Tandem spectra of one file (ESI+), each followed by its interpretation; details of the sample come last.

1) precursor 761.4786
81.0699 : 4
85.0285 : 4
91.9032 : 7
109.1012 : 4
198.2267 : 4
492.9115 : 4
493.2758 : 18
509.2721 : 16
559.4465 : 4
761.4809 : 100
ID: Low-mass fragments fit 109.1012 C8H13+, 85.0285 C4H5O2+, 81.0699 C6H9+. Retention 429 s.

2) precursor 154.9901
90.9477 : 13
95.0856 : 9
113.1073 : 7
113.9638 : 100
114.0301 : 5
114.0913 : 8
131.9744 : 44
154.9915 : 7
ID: Probably not a sample metabolite as such: iron adduct ion, FeC4H7N2O+. (p = 0.92). Retention 436 s.

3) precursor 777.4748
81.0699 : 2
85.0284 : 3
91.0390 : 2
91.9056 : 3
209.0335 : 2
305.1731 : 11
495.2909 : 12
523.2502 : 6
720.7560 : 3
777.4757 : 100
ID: Low-mass fragments fit 91.0390 C3H7O3+, 85.0284 C4H5O2+, 81.0699 C6H9+. Retention 453 s.

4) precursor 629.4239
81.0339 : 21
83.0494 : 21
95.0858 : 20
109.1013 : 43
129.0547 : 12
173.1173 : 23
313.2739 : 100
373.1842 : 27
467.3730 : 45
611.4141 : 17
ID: Ion formula probably C34H61O10+. (p = 0.85). Retention 458 s.
Assigned peaks: 611.4141 C34H59O9+; 467.3730 C28H51O5+; 313.2739 C19H37O3+; 173.1173 C9H17O3+; 129.0547 C6H9O3+; 109.1013 C8H13+; 95.0858 C7H11+; 83.0494 C5H7O+; 81.0339 C5H5O+

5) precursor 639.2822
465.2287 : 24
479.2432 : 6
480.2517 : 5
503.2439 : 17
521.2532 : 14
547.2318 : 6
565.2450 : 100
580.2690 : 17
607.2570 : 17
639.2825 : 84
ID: Ion formula probably C36H39N4O7+. (p = 0.61). Retention 464 s.
Assigned peaks: 639.2825 precursor; 607.2570 C35H35N4O6+; 565.2450 C33H33N4O5+

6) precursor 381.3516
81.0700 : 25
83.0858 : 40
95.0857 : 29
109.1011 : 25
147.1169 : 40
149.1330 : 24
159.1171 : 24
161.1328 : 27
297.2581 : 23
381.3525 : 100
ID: Composition C28H45+; not identified further. Likely class: Steroids and steroid derivatives. (p = 0.99). Retention 465 s.
Assigned peaks: 381.3525 precursor; 297.2581 C22H33+; 161.1328 C12H17+; 159.1171 C12H15+; 149.1330 C11H17+; 147.1169 C11H15+; 109.1011 C8H13+; 95.0857 C7H11+; 83.0858 C6H11+; 81.0700 C6H9+
Chance of each structure for C28H46O [M+H-H2O]+: 24-Methylenecholesterol, C=C(CCC(C)C1CCC2C3CC=C4CC(O)CCC4(C)C3CCC12C)C(C)C, p=12%; something else, p=88%

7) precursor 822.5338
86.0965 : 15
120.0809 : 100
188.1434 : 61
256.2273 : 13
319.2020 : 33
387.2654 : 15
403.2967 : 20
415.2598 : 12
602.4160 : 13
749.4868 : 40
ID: Low-mass fragments fit 120.0809 C8H10N+, 86.0965 C5H12N+. Retention 466 s.

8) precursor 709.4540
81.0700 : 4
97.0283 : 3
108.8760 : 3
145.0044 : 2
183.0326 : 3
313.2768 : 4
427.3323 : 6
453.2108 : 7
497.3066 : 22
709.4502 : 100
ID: Low-mass fragments fit 97.0283 C5H5O2+, 81.0700 C6H9+. Retention 466 s.

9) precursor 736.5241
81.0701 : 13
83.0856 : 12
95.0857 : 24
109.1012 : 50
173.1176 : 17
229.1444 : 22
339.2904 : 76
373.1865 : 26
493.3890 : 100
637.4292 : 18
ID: Low-mass fragments fit 173.1176 C9H17O3+, 109.1012 C8H13+, 95.0857 C7H11+, 83.0856 C6H11+, 81.0701 C6H9+. Retention 468 s.

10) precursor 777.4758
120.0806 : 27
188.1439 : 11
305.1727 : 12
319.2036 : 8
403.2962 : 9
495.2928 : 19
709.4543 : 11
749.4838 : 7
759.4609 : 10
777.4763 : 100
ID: Low-mass fragments fit 120.0806 C8H10N+. Retention 469 s.

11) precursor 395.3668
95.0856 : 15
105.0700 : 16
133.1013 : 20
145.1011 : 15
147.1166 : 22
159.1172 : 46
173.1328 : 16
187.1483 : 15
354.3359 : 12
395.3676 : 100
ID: Ion formula probably C29H47+. Likely class: Steroids and steroid derivatives. (p = 0.88). Retention 476 s.
Assigned peaks: 395.3676 precursor; 187.1483 C14H19+; 173.1328 C13H17+; 159.1172 C12H15+; 147.1166 C11H15+; 145.1011 C11H13+; 133.1013 C10H13+; 105.0700 C8H9+; 95.0856 C7H11+
Chance of each structure: Ikshusterol, CCC(CCC(C)C1CCC2C3C(O)C=C4CC(O)CCC4(C)C3CCC12C)C(C)C as [M+H-2H2O]+, p=19%; Stigmast-4-ene-3,6-diol, CCC(CCC(C)C1CCC2C3CC(O)C4=CC(O)CCC4(C)C3CCC12C)C(C)C as [M+H-2H2O]+, p=4%; CCC(CCC(C)C1CCC2C3C=CC4=CC=CCC4(C)C3CCC12C)C(C)C as [M+H]+, p=4%; something else, p=73%

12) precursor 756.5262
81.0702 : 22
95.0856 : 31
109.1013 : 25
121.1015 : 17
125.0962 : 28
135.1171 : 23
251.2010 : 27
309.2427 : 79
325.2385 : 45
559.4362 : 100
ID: Ion formula probably C41H74NO11+. (p = 0.81). Retention 478 s.
Assigned peaks: 559.4362 C35H59O5+; 325.2385 C19H33O4+; 309.2427 C19H33O3+; 251.2010 C16H27O2+; 135.1171 C10H15+; 125.0962 C8H13O+; 121.1015 C9H13+; 109.1013 C8H13+; 95.0856 C7H11+; 81.0702 C6H9+

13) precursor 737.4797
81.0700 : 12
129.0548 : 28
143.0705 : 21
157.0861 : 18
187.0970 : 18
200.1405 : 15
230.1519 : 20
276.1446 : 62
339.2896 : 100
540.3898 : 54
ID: Low-mass fragments fit 157.0861 C8H13O3+, 143.0705 C7H11O3+, 129.0548 C6H9O3+, 81.0700 C6H9+. Formula candidates: C36H69N2O13+ (96% of fragment height). Retention 481 s.

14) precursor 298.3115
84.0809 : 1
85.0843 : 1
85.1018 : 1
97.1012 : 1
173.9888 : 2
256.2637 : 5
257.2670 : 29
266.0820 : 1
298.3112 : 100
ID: Likely formula C19H39NO ([M+H]+, ion C19H40NO+). Retention 483 s.

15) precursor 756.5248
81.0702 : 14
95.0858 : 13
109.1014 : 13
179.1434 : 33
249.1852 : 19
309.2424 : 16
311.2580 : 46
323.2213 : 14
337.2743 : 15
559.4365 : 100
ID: Ion formula probably C41H74NO11+. A better scan would help confirm this. (p = 0.75). Retention 484 s.
Assigned peaks: 559.4365 C35H59O5+; 337.2743 C21H37O3+; 323.2213 C19H31O4+; 311.2580 C19H35O3+; 309.2424 C19H33O3+; 249.1852 C16H25O2+; 179.1434 C12H19O+; 109.1014 C8H13+; 95.0858 C7H11+; 81.0702 C6H9+

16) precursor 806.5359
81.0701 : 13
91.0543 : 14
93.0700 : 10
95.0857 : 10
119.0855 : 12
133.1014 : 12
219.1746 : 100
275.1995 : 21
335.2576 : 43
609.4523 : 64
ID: Ion formula probably C45H77NO9P+. (p = 0.61). Retention 484 s.
Assigned peaks: 609.4523 C39H61O5+; 335.2576 C21H35O3+; 219.1746 C15H23O+; 133.1014 C10H13+; 119.0855 C9H11+; 95.0857 C7H11+; 93.0700 C7H9+; 91.0543 C7H7+; 81.0701 C6H9+

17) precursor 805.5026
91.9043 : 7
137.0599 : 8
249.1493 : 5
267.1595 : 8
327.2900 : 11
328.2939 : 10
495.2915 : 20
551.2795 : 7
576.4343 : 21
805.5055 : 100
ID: Unknown. Retention 488 s.

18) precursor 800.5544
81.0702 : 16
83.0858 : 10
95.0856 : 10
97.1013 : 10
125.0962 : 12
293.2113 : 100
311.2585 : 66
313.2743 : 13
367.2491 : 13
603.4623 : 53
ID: Low-mass fragments fit 125.0962 C8H13O+, 97.1013 C7H13+, 95.0856 C7H11+, 83.0858 C6H11+, 81.0702 C6H9+. Retention 488 s.

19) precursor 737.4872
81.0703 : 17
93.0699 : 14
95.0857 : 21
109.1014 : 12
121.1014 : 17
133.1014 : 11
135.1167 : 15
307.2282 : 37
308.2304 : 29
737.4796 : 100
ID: Low-mass fragments fit 135.1167 C10H15+, 133.1014 C10H13+, 121.1014 C9H13+, 109.1014 C8H13+, 95.0857 C7H11+, 93.0699 C7H9+, 81.0703 C6H9+. Retention 494 s.

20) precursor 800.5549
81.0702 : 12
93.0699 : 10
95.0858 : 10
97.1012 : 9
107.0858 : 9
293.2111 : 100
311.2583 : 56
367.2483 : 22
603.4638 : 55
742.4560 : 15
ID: Low-mass fragments fit 107.0858 C8H11+, 97.1012 C7H13+, 95.0858 C7H11+, 93.0699 C7H9+, 81.0702 C6H9+. Retention 495 s.

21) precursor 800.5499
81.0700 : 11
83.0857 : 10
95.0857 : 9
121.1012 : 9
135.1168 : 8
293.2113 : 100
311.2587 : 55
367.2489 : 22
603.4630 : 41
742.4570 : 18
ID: Low-mass fragments fit 135.1168 C10H15+, 121.1012 C9H13+, 95.0857 C7H11+, 83.0857 C6H11+, 81.0700 C6H9+. Retention 496 s.

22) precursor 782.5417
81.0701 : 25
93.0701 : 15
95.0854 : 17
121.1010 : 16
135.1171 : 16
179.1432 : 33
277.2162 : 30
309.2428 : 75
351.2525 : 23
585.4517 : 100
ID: Low-mass fragments fit 135.1171 C10H15+, 121.1010 C9H13+, 95.0854 C7H11+, 93.0701 C7H9+, 81.0701 C6H9+. Retention 497 s.

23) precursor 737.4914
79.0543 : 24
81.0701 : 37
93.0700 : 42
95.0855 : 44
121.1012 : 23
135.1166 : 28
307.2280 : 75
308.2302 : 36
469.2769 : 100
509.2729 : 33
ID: Low-mass fragments fit 135.1166 C10H15+, 121.1012 C9H13+, 95.0855 C7H11+, 93.0700 C7H9+, 81.0701 C6H9+, 79.0543 C6H7+. Retention 500 s.

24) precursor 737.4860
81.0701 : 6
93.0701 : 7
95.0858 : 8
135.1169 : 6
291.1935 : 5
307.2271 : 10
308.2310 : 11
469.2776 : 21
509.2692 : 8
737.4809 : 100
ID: Low-mass fragments fit 135.1169 C10H15+, 95.0858 C7H11+, 93.0701 C7H9+, 81.0701 C6H9+. Retention 501 s.

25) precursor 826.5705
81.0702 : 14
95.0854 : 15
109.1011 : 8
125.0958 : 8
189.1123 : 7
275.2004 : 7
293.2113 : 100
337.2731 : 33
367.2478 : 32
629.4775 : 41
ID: Low-mass fragments fit 109.1011 C8H13+, 95.0854 C7H11+, 81.0702 C6H9+. Retention 504 s.

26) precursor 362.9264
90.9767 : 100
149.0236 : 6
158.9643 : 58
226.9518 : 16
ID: Probably not a sample metabolite as such: salt cluster ion, C5H5O10Na6+. (p = 0.94). Retention 507 s.

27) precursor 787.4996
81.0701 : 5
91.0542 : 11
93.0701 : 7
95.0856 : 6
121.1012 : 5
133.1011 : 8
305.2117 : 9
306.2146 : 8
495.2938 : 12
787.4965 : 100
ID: Low-mass fragments fit 133.1011 C10H13+, 121.1012 C9H13+, 95.0856 C7H11+, 93.0701 C7H9+, 91.0542 C7H7+, 81.0701 C6H9+. Retention 508 s.

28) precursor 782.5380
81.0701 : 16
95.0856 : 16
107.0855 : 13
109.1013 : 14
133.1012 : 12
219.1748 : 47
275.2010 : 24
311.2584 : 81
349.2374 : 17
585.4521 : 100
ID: Low-mass fragments fit 133.1012 C10H13+, 109.1013 C8H13+, 107.0855 C8H11+, 95.0856 C7H11+, 81.0701 C6H9+. Retention 510 s.

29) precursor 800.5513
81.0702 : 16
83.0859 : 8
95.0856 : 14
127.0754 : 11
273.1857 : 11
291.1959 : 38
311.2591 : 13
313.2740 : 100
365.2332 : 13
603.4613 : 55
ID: Low-mass fragments fit 127.0754 C7H11O2+, 95.0856 C7H11+, 83.0859 C6H11+, 81.0702 C6H9+. Retention 511 s.

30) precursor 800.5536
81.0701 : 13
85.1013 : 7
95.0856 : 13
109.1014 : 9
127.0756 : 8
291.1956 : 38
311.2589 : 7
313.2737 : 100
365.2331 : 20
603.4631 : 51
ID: Low-mass fragments fit 127.0756 C7H11O2+, 109.1014 C8H13+, 95.0856 C7H11+, 85.1013 C6H13+, 81.0701 C6H9+. Retention 512 s.

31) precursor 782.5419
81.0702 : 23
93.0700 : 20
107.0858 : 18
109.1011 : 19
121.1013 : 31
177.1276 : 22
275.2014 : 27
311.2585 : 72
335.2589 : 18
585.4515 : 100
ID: Low-mass fragments fit 121.1013 C9H13+, 109.1011 C8H13+, 107.0858 C8H11+, 93.0700 C7H9+, 81.0702 C6H9+. Retention 512 s.

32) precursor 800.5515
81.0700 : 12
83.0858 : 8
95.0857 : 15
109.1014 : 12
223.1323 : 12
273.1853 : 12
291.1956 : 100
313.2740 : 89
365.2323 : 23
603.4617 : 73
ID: Low-mass fragments fit 109.1014 C8H13+, 95.0857 C7H11+, 83.0858 C6H11+, 81.0700 C6H9+. Retention 514 s.

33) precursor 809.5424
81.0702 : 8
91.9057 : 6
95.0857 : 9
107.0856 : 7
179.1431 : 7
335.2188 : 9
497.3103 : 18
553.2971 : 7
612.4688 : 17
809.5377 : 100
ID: Low-mass fragments fit 107.0856 C8H11+, 95.0857 C7H11+, 81.0702 C6H9+. Retention 517 s.

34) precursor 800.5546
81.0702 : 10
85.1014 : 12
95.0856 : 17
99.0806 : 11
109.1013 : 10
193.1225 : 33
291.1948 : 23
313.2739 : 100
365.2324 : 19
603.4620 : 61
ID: Low-mass fragments fit 109.1013 C8H13+, 99.0806 C6H11O+, 95.0856 C7H11+, 85.1014 C6H13+, 81.0702 C6H9+. Retention 519 s.

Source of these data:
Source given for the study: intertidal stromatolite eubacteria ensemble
MS platform: Q Exactive
Preparation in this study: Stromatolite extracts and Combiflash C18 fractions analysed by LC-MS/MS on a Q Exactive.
Sample: setting: intertidal pool
Project: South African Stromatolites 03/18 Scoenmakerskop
